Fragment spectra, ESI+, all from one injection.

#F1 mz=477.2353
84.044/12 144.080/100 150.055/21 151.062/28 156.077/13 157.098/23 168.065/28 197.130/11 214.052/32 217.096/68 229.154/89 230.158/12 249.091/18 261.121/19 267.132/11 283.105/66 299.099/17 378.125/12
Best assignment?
Ion C20H37N4O7S+, likely [M+H]+ of C20H36N4O7S; structure open. Class: Polypeptides. A better scan would help confirm this. (p = 0.86). RT 114 s.
Chance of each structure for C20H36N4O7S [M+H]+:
- CCC(C)C(NC(=O)C1CCCN1C(=O)C(CCS(C)=O)NC(=O)C(N)C(C)O)C(=O)O (in silico): 0.07
- CC(C)CC(NC(=O)C1CCCN1C(=O)C(CCS(C)=O)NC(=O)C(N)C(C)O)C(=O)O (in silico): 0.03
- something else: 0.90
Peak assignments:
- 229.154: C11H21N2O3+
- 217.096: C12H13N2O2+
- 168.065: C8H10NO3+
- 157.098: C7H13N2O2+
- 156.077: C6H10N3O2+
- 150.055: C8H8NO2+
- 144.080: C10H10N+
- 84.044: C4H6NO+

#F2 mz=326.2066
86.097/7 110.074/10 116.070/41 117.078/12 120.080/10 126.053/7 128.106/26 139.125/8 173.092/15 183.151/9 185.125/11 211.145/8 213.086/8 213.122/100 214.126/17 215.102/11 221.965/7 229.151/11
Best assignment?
Ion C16H28N3O4+, likely [M+H]+ of C16H27N3O4; structure open. (p = 0.78). RT 116 s.
Chance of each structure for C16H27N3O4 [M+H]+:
- Ile-Pro-Pro, CCC(C)C(N)C(=O)N1CCCC1C(=O)N1CCCC1C(=O)O: 0.37
- Leu-Pro-Pro, CC(C)CC(N)C(=O)N1CCCC1C(=O)N1CCCC1C(=O)O: 0.26
- something else: 0.37
Peak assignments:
- 215.102: C9H15N2O4+
- 213.122: C10H17N2O3+
- 213.086: C9H13N2O4+
- 211.145: C11H19N2O2+
- 183.151: C10H19N2O+
- 173.092: C7H13N2O3+
- 139.125: C8H15N2+
- 128.106: C7H14NO+
- 126.053: C6H8NO2+
- 120.080: C8H10N+
- 116.070: C5H10NO2+
- 86.097: C5H12N+

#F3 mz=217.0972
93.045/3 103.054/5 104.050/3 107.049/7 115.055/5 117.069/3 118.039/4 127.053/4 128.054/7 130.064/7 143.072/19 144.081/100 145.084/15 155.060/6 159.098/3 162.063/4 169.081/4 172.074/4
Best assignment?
Ion C12H13N2O2+, likely [M+H]+ of C12H12N2O2; structure open. (p = 0.85). RT 117 s.
Peak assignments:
- 155.060: C10H7N2+ (C2H6O2 lost)
- 144.081: C10H10N+ (C2H3NO2 lost)
- 130.064: C9H8N+ (C3H5NO2 lost)
- 115.055: C9H7+
- 107.049: C7H7O+
- 103.054: C8H7+

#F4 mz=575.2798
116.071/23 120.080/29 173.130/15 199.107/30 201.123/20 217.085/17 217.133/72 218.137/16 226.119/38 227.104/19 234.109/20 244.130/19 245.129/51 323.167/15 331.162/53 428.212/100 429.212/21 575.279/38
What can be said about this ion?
Likely NC(=O)CCC(NC(=O)C1CCCN1C(=O)C1CCCN1C(=O)C(N)Cc1ccccc1)C(=O)NC(CO)C(=O)O or a close isomer (C27H38N6O8, [M+H]+). (p = 0.72). RT 117 s.
Chance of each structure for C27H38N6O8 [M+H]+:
- NC(=O)CCC(NC(=O)C1CCCN1C(=O)C1CCCN1C(=O)C(N)Cc1ccccc1)C(=O)NC(CO)C(=O)O: 0.72
- something else: 0.28
Peak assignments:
- 575.279: precursor
- 245.129: C14H17N2O2+
- 244.130: C10H18N3O4+
- 234.109: C8H16N3O5+
- 226.119: C10H16N3O3+
- 217.133: C13H17N2O+
- 201.123: C9H17N2O3+
- 199.107: C9H15N2O3+
- 173.130: C8H17N2O2+
- 120.080: C8H10N+
- 116.071: C5H10NO2+

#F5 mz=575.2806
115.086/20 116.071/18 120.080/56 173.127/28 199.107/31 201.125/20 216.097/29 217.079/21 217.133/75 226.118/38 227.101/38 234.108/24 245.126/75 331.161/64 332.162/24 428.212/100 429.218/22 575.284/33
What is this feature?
Likely NC(=O)CCC(NC(=O)C1CCCN1C(=O)C1CCCN1C(=O)C(N)Cc1ccccc1)C(=O)NC(CO)C(=O)O or a close isomer (C27H38N6O8, [M+H]+). Class: Polypeptides. (p = 0.73). RT 119 s.
Chance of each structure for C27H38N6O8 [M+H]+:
- NC(=O)CCC(NC(=O)C1CCCN1C(=O)C1CCCN1C(=O)C(N)Cc1ccccc1)C(=O)NC(CO)C(=O)O: 0.73
- something else: 0.27
Peak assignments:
- 575.284: precursor
- 234.108: C8H16N3O5+
- 226.118: C10H16N3O3+
- 217.133: C13H17N2O+
- 216.097: C8H14N3O4+
- 201.125: C9H17N2O3+
- 199.107: C9H15N2O3+
- 120.080: C8H10N+
- 116.071: C5H10NO2+
- 115.086: C5H11N2O+

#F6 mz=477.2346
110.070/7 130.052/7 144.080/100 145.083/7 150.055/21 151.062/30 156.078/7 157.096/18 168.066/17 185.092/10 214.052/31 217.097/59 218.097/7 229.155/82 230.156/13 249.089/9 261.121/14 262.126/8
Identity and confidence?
Ion C20H37N4O7S+, likely [M+H]+ of C20H36N4O7S; structure open. A better scan would help confirm this. (p = 0.84). RT 119 s.
Chance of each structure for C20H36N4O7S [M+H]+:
- CCC(C)C(NC(=O)C1CCCN1C(=O)C(CCS(C)=O)NC(=O)C(N)C(C)O)C(=O)O (in silico): 0.07
- CC(C)CC(NC(=O)C1CCCN1C(=O)C(CCS(C)=O)NC(=O)C(N)C(C)O)C(=O)O (in silico): 0.03
- something else: 0.90
Peak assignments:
- 229.155: C11H21N2O3+
- 217.097: C12H13N2O2+
- 185.092: C8H13N2O3+
- 168.066: C8H10NO3+
- 157.096: C7H13N2O2+
- 156.078: C6H10N3O2+
- 151.062: C6H7N4O+
- 150.055: C8H8NO2+
- 144.080: C10H10N+
- 110.070: C5H8N3+

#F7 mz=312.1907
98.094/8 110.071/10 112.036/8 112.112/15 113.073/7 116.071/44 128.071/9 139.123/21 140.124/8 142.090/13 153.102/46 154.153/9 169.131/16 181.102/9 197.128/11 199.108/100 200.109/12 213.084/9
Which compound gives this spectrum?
[M+H]+ of C15H25N3O4; a weak lead is Val-pro-pro, CC(C)C(N)C(=O)N1CCCC1C(=O)N1CCCC1C(=O)O or something close to it. A better scan would help confirm this. (p = 0.68). RT 121 s.
Chance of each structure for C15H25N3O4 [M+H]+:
- Val-pro-pro, CC(C)C(N)C(=O)N1CCCC1C(=O)N1CCCC1C(=O)O: 0.35
- something else: 0.65
Peak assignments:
- 199.108: C9H15N2O3+
- 197.128: C10H17N2O2+
- 181.102: C14H13+
- 153.102: C8H13N2O+
- 139.123: C8H15N2+
- 128.071: C6H10NO2+
- 116.071: C5H10NO2+
- 113.073: C5H9N2O+
- 112.112: C7H14N+
- 110.071: C5H8N3+

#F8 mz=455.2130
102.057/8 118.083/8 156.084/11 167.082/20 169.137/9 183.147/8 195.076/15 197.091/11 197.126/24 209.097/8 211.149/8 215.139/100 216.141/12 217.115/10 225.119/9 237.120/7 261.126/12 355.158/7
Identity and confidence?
Ion C20H31N4O8+, likely [M+H]+ of C20H30N4O8; structure open. A better scan would help confirm this. (p = 0.86). RT 121 s.
Chance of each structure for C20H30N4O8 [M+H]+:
- CC(C)C(NC(=O)C1CCCN1C(=O)C(CCC(=O)O)NC(=O)C1CCC(=O)N1)C(=O)O (in silico): 0.13
- something else: 0.87
Peak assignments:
- 355.158: C15H23N4O6+
- 237.120: C7H17N4O5+
- 225.119: C6H17N4O5+
- 215.139: C10H19N2O3+
- 211.149: C16H19+
- 209.097: C15H13O+
- 197.126: C5H17N4O4+
- 197.091: C9H13N2O3+
- 195.076: C9H11N2O3+
- 183.147: C10H19N2O+
- 167.082: C8H11N2O2+
- 102.057: C4H8NO2+

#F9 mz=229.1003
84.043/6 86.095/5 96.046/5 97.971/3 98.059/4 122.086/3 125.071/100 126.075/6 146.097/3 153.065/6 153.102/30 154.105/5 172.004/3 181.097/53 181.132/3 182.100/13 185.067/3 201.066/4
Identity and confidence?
Ion C10H17N2O2S+, likely [M+H]+ of C10H16N2O2S; structure open. A better scan would help confirm this. (p = 0.92). RT 124 s.
Chance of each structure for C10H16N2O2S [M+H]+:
- cyclo(methionylpropyl), CSCCC1NC(=O)C2CCCN2C1=O: 0.37
- something else: 0.63
Peak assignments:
- 181.097: C9H13N2O2+ (CH4S lost)
- 153.102: C8H13N2O+ (C2H4OS lost)
- 153.065: C7H9N2O2+ (C3H8S lost)
- 125.071: C6H9N2O+
- 98.059: C5H8NO+
- 96.046: C5H6NO+
- 86.095: C5H12N+
- 84.043: C4H6NO+

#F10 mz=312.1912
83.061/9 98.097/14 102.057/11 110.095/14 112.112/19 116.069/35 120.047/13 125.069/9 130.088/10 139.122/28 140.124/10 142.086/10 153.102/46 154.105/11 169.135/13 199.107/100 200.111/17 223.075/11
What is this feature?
[M+H]+ of C15H25N3O4; a weak lead is Val-pro-pro, CC(C)C(N)C(=O)N1CCCC1C(=O)N1CCCC1C(=O)O or something close to it. A better scan would help confirm this. (p = 0.67). RT 126 s.
Chance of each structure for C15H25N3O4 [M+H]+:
- Val-pro-pro, CC(C)C(N)C(=O)N1CCCC1C(=O)N1CCCC1C(=O)O: 0.33
- Pro-Val-Pro, CC(C)C(NC(=O)C1CCCN1)C(=O)N1CCCC1C(=O)O: 0.04
- something else: 0.63
Peak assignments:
- 199.107: C9H15N2O3+
- 169.135: C9H17N2O+
- 153.102: C8H13N2O+
- 142.086: C7H12NO2+
- 139.122: C8H15N2+
- 130.088: C6H12NO2+
- 116.069: C5H10NO2+
- 112.112: C7H14N+
- 110.095: C7H12N+
- 98.097: C6H12N+
- 83.061: C4H7N2+

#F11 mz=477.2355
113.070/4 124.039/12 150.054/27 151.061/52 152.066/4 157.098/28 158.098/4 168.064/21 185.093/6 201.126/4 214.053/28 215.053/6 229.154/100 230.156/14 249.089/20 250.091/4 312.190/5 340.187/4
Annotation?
Ion C20H37N4O7S+, likely [M+H]+ of C20H36N4O7S; structure open. Class: Polypeptides. (p = 0.89). RT 127 s.
Chance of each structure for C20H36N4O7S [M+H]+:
- CCC(C)C(NC(=O)C1CCCN1C(=O)C(CCS(C)=O)NC(=O)C(N)C(C)O)C(=O)O (in silico): 0.08
- CC(C)CC(NC(=O)C1CCCN1C(=O)C(CCS(C)=O)NC(=O)C(N)C(C)O)C(=O)O (in silico): 0.03
- something else: 0.89
Peak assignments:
- 312.190: C15H26N3O4+
- 229.154: C11H21N2O3+
- 201.126: C14H17O+
- 185.093: C8H13N2O3+
- 157.098: C7H13N2O2+
- 150.054: C8H8NO2+
- 124.039: C6H6NO2+
- 113.070: C5H9N2O+

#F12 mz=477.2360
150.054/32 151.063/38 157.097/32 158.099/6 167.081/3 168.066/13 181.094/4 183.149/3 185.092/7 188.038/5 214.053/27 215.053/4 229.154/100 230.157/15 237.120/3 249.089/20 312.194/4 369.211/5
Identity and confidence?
Ion C20H37N4O7S+, likely [M+H]+ of C20H36N4O7S; structure open. (p = 0.89). RT 128 s.
Chance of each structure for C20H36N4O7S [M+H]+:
- CCC(C)C(NC(=O)C1CCCN1C(=O)C(CCS(C)=O)NC(=O)C(N)C(C)O)C(=O)O (in silico): 0.08
- CC(C)CC(NC(=O)C1CCCN1C(=O)C(CCS(C)=O)NC(=O)C(N)C(C)O)C(=O)O (in silico): 0.03
- something else: 0.89
Peak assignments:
- 369.211: C17H29N4O5+
- 229.154: C11H21N2O3+
- 214.053: C9H12NO3S+
- 188.038: C7H10NO3S+
- 185.092: C8H13N2O3+
- 168.066: C8H10NO3+
- 157.097: C7H13N2O2+
- 150.054: C8H8NO2+

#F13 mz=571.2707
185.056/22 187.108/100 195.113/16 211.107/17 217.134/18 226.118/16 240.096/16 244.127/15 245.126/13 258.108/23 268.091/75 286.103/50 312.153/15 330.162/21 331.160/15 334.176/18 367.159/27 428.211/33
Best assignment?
Ion C24H39N6O10+, likely [M+H]+ of C24H38N6O10; structure open. A better scan would help confirm this. (p = 0.78). RT 131 s.
Peak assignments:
- 258.108: C10H16N3O5+
- 226.118: C10H16N3O3+
- 217.134: C13H17N2O+
- 211.107: C10H15N2O3+
- 195.113: C10H15N2O2+
- 187.108: C8H15N2O3+

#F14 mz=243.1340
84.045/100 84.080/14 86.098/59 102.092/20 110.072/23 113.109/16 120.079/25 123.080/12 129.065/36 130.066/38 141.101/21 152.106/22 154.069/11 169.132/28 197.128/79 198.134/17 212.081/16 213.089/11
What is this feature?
Ion C11H19N2O4+, likely [M+H]+ of C11H18N2O4; structure open. (p = 0.83). RT 131 s.
Peak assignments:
- 213.089: C9H13N2O4+ (C2H6 lost)
- 197.128: C10H17N2O2+ (CH2O2 lost)
- 169.132: C9H17N2O+ (C2H2O3 lost)
- 152.106: C9H14NO+ (C2H5NO3 lost)
- 141.101: C7H13N2O+
- 130.066: C9H8N+
- 129.065: C5H9N2O2+
- 123.080: C8H11O+
- 120.079: C8H10N+
- 113.109: C6H13N2+
- 102.092: C5H12NO+
- 86.098: C5H12N+
- 84.080: C5H10N+
- 84.045: C4H6NO+

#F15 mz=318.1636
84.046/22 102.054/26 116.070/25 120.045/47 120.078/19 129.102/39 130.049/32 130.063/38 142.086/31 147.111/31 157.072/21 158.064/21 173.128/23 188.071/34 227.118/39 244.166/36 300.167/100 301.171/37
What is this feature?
Ion C13H24N3O6+, likely [M+H]+ of C13H23N3O6; structure open. (p = 0.77). RT 132 s.
Peak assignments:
- 244.166: C11H22N3O3+ (C2H2O3 lost)
- 188.071: C11H10NO2+
- 173.128: C8H17N2O2+
- 142.086: C7H12NO2+
- 130.049: C5H8NO3+
- 129.102: C6H13N2O+
- 120.045: C7H6NO+
- 116.070: C5H10NO2+
- 102.054: C4H8NO2+
- 84.046: C4H6NO+

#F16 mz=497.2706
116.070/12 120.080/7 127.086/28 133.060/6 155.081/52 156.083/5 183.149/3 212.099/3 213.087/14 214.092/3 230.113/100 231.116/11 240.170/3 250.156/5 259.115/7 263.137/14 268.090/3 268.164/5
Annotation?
[M+H]+ of C22H36N6O7; a weak lead is CCC(C)C(NC(=O)C1CCCN1C(=O)CN)C(=O)N1CCCC1C(=O)NC(CC(N)=O)C(=O)O or something close to it. Class: Polypeptides. (p = 0.52). RT 135 s.
Chance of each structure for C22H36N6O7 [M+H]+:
- CCC(C)C(NC(=O)C1CCCN1C(=O)CN)C(=O)N1CCCC1C(=O)NC(CC(N)=O)C(=O)O: 0.30
- CC(C)CC(NC(=O)C1CCCN1C(=O)CN)C(=O)N1CCCC1C(=O)NC(CC(N)=O)C(=O)O (in silico): 0.10
- something else: 0.60
Peak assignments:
- 250.156: C13H20N3O2+
- 230.113: C9H16N3O4+
- 155.081: C7H11N2O2+
- 133.060: C4H9N2O3+
- 127.086: C6H11N2O+
- 120.080: C8H10N+
- 116.070: C5H10NO2+

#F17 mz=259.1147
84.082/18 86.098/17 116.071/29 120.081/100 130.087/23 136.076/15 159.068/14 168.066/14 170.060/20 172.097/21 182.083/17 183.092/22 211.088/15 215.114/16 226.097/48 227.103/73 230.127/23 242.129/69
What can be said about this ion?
By mass alone: 116.071 C5H10NO2+, 86.098 C5H12N+, 84.082 C5H10N+. Possible markers: 86.098 (leucine or isoleucine immonium), 84.082 (lysine or pipecolate immonium). RT 135 s.

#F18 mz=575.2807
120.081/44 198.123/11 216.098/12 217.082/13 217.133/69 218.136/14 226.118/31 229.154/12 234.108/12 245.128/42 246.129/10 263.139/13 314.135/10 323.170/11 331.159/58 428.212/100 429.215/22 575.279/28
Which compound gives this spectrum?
Likely NC(=O)CCC(NC(=O)C1CCCN1C(=O)C1CCCN1C(=O)C(N)Cc1ccccc1)C(=O)NC(CO)C(=O)O or a close isomer (C27H38N6O8, [M+H]+). (p = 0.75). RT 140 s.
Chance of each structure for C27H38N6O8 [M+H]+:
- NC(=O)CCC(NC(=O)C1CCCN1C(=O)C1CCCN1C(=O)C(N)Cc1ccccc1)C(=O)NC(CO)C(=O)O: 0.75
- something else: 0.25
Peak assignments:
- 575.279: precursor
- 314.135: C13H20N3O6+
- 263.139: C14H19N2O3+
- 245.128: C14H17N2O2+
- 234.108: C8H16N3O5+
- 229.154: C11H21N2O3+
- 226.118: C10H16N3O3+
- 217.133: C13H17N2O+
- 216.098: C8H14N3O4+
- 198.123: C9H16N3O2+
- 120.081: C8H10N+

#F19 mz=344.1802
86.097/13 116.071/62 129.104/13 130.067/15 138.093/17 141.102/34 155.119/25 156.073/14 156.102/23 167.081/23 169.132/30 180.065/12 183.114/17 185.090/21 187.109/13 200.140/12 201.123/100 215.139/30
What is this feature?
[M+H]+ of C15H25N3O6; a weak lead is Asp-Ile-Pro, CCC(C)C(NC(=O)C(N)CC(=O)O)C(=O)N1CCCC1C(=O)O or something close to it. Class: Carboxylic acids and derivatives. A better scan would help confirm this. (p = 0.50). RT 140 s.
Chance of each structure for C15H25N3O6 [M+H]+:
- Asp-Ile-Pro, CCC(C)C(NC(=O)C(N)CC(=O)O)C(=O)N1CCCC1C(=O)O: 0.31
- Asp-Leu-Pro, CC(C)CC(NC(=O)C(N)CC(=O)O)C(=O)N1CCCC1C(=O)O: 0.03
- something else: 0.66
Peak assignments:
- 215.139: C10H19N2O3+
- 201.123: C9H17N2O3+
- 200.140: C9H18N3O2+
- 187.109: C8H15N2O3+
- 185.090: C8H13N2O3+
- 183.114: C9H15N2O2+
- 180.065: C9H10NO3+
- 169.132: C9H17N2O+
- 167.081: C8H11N2O2+
- 156.102: C8H14NO2+
- 155.119: C8H15N2O+
- 141.102: C7H13N2O+
- 138.093: C8H12NO+
- 130.067: C9H8N+
- 129.104: C6H13N2O+
- 116.071: C5H10NO2+
- 86.097: C5H12N+

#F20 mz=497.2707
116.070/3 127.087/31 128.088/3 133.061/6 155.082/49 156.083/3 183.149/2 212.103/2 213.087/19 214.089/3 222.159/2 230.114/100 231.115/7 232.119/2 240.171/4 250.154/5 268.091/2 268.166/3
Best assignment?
[M+H]+ of C22H36N6O7; a weak lead is CCC(C)C(NC(=O)C1CCCN1C(=O)CN)C(=O)N1CCCC1C(=O)NC(CC(N)=O)C(=O)O or something close to it. (p = 0.52). RT 141 s.
Chance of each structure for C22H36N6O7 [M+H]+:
- CCC(C)C(NC(=O)C1CCCN1C(=O)CN)C(=O)N1CCCC1C(=O)NC(CC(N)=O)C(=O)O: 0.30
- CC(C)CC(NC(=O)C1CCCN1C(=O)CN)C(=O)N1CCCC1C(=O)NC(CC(N)=O)C(=O)O (in silico): 0.10
- something else: 0.60
Peak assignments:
- 230.114: C9H16N3O4+
- 155.082: C7H11N2O2+
- 133.061: C4H9N2O3+
- 127.087: C6H11N2O+

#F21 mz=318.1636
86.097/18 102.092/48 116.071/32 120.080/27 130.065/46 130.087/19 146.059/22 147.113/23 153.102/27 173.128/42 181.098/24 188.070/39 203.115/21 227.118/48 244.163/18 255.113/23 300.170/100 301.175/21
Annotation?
Best ion formula, uncertain: C13H24N3O6+. A better scan would help confirm this. (p = 0.73). RT 141 s.
Peak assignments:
- 188.070: C11H10NO2+
- 181.098: C9H13N2O2+
- 173.128: C8H17N2O2+
- 153.102: C8H13N2O+
- 147.113: C6H15N2O2+
- 146.059: C9H8NO+
- 130.087: C6H12NO2+
- 130.065: C9H8N+
- 120.080: C8H10N+
- 116.071: C5H10NO2+
- 102.092: C5H12NO+
- 86.097: C5H12N+

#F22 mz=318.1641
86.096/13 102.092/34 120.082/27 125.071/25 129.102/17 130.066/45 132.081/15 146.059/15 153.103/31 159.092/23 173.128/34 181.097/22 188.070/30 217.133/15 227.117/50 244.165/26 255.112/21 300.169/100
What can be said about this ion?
Best ion formula, uncertain: C13H24N3O6+. A better scan would help confirm this. (p = 0.61). RT 143 s.
Peak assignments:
- 244.165: C11H22N3O3+ (C2H2O3 lost)
- 188.070: C11H10NO2+
- 181.097: C9H13N2O2+
- 173.128: C8H17N2O2+
- 159.092: C10H11N2+
- 153.103: C8H13N2O+
- 146.059: C9H8NO+
- 132.081: C9H10N+
- 130.066: C9H8N+
- 129.102: C6H13N2O+
- 125.071: C6H9N2O+
- 120.082: C8H10N+
- 102.092: C5H12NO+
- 86.096: C5H12N+

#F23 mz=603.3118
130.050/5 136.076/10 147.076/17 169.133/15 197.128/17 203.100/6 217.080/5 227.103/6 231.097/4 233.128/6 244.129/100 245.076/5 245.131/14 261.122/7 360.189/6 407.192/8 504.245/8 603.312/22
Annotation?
Likely CC(C)C(N)C(=O)N1CCCC1C(=O)NC(Cc1ccc(O)cc1)C(=O)N1CCCC1C(=O)NC(CCC(N)=O)C(=O)O or a close isomer (C29H42N6O8, [M+H]+). Class: Polypeptides. (p = 0.75). RT 143 s.
Chance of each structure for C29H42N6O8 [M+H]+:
- CC(C)C(N)C(=O)N1CCCC1C(=O)NC(Cc1ccc(O)cc1)C(=O)N1CCCC1C(=O)NC(CCC(N)=O)C(=O)O: 0.75
- something else: 0.25
Peak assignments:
- 603.312: precursor
- 504.245: C24H34N5O7+ (C5H9NO lost)
- 244.129: C10H18N3O4+
- 233.128: C13H17N2O2+
- 197.128: C10H17N2O2+
- 169.133: C9H17N2O+
- 147.076: C5H11N2O3+
- 136.076: C8H10NO+
- 130.050: C5H8NO3+

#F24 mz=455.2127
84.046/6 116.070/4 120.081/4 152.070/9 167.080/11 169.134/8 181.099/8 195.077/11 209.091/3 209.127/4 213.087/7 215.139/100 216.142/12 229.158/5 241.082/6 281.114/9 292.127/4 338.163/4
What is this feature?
Ion C20H31N4O8+, likely [M+H]+ of C20H30N4O8; structure open. (p = 0.90). RT 144 s.
Chance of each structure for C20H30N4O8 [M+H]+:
- CC(C)C(NC(=O)C1CCCN1C(=O)C(CCC(=O)O)NC(=O)C1CCC(=O)N1)C(=O)O (in silico): 0.16
- something else: 0.84
Peak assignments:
- 292.127: C14H18N3O4+
- 281.114: C13H17N2O5+
- 241.082: C10H13N2O5+
- 229.158: C16H21O+
- 215.139: C10H19N2O3+
- 213.087: C9H13N2O4+
- 195.077: C9H11N2O3+
- 181.099: C9H13N2O2+
- 169.134: C9H17N2O+
- 167.080: C8H11N2O2+
- 152.070: C8H10NO2+
- 84.046: C4H6NO+

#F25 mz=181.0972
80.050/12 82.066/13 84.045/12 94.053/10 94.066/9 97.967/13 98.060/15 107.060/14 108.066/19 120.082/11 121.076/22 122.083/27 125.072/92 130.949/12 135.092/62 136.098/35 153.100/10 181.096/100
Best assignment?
Best ion formula, uncertain: C9H13N2O2+. Possibly formed in the source. (p = 0.83). RT 145 s.
Peak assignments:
- 181.096: precursor
- 135.092: C8H11N2+ (CH2O2 lost)
- 125.072: C6H9N2O+ (C3H4O lost)
- 121.076: C7H9N2+ (C2H4O2 lost)
- 120.082: C8H10N+ (CH3NO2 lost)
- 107.060: C6H7N2+ (C3H6O2 lost)
- 98.060: C5H8NO+ (C4H5NO lost)
- 94.066: C6H8N+ (C3H5NO2 lost)
- 84.045: C4H6NO+ (C5H7NO lost)
- 82.066: C5H8N+ (C4H5NO2 lost)
- 80.050: C5H6N+

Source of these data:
Source given for the study: environmental samples
MS platform: maXis
Preparation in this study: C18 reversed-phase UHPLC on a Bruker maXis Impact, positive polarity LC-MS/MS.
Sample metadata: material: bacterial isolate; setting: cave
Data set: Cave Bacteria Metabolic Profiling
